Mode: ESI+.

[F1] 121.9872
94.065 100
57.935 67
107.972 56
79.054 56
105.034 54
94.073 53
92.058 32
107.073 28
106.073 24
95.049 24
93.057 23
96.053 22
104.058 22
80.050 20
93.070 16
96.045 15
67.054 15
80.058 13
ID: Unassigned. tR 605 s.

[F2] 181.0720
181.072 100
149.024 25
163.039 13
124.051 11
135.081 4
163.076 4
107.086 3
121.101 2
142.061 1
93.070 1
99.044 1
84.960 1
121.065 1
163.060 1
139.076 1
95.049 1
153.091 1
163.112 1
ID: C7H9N4O2+; most likely C7H8N4O2 as [M+H]+. No structure assigned. tR 606 s.

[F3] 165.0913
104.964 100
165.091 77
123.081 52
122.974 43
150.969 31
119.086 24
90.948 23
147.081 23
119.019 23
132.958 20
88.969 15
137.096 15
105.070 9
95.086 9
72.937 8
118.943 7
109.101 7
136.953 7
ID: Best ion formula, uncertain: C10H13O2+. tR 608 s.

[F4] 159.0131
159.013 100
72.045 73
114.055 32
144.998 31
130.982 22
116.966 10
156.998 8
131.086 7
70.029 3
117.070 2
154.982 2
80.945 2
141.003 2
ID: Losses from the precursor: C2H4 to 130.982, C3H6 to 116.966. tR 611 s.

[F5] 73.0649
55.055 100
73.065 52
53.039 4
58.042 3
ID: C4H9O+; most likely C4H8O as [M+H]+. No structure assigned. Class: Organooxygen compounds. (p = 0.95). tR 612 s.
Possible structures for C4H8O [M+H]+ (probability): 0.47 Butanone, CCC(C)=O; 0.11 2-methylpropanal, CC(C)C=O; 0.42 none of these
Peak assignments: 73.065 = C4H9O+ precursor; 55.055 = C4H7+ (loss of H2O)

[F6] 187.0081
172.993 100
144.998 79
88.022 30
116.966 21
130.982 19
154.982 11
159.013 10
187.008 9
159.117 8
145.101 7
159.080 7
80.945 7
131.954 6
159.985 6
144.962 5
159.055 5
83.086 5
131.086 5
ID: Losses from the precursor: CO to 159.013, CH4O to 154.982, C2H2O to 144.998. tR 612 s.

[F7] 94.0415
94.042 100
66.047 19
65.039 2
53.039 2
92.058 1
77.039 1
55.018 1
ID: Losses from the precursor: CO to 66.047. Low-mass fragments fit 65.039 C5H5+, 53.039 C4H5+. tR 613 s.

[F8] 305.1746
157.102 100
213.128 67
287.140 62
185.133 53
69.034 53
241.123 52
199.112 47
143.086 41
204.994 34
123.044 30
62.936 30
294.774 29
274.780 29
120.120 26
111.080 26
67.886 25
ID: Best ion formula, uncertain: C18H25O4+. (p = 0.88). tR 613 s.
Possible structures for C18H24O4 [M+H]+ (probability): 0.14 COC(=O)C(C(=O)OC)=C1C=C2C=C(C)CCC2C(C)(C)C1; 0.06 C=C1C(=O)OC2C1CCC(C)=C1CCC(C)(OC(=O)CC)C12; 0.05 COC(=O)C(C(=O)OC)c1c(C)cc2c(c1C)CCC(C)C2; 0.75 none of these
Peak assignments: 241.123 = C16H17O2+ (loss of C2H8O2); 213.128 = C15H17O+ (loss of C3H8O3); 199.112 = C14H15O+; 185.133 = C14H17+; 157.102 = C12H13+; 143.086 = C11H11+; 123.044 = C7H7O2+; 111.080 = C7H11O+; 69.034 = C4H5O+

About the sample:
Acquired on: Q Exactive HF
Study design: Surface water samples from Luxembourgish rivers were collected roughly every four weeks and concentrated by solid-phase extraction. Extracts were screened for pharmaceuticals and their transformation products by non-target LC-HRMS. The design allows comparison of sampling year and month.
Material: river surface water
Method: LC-HRMS Q Exactive HF, positive mode
Setting: river, Luxembourg monitoring
Extract: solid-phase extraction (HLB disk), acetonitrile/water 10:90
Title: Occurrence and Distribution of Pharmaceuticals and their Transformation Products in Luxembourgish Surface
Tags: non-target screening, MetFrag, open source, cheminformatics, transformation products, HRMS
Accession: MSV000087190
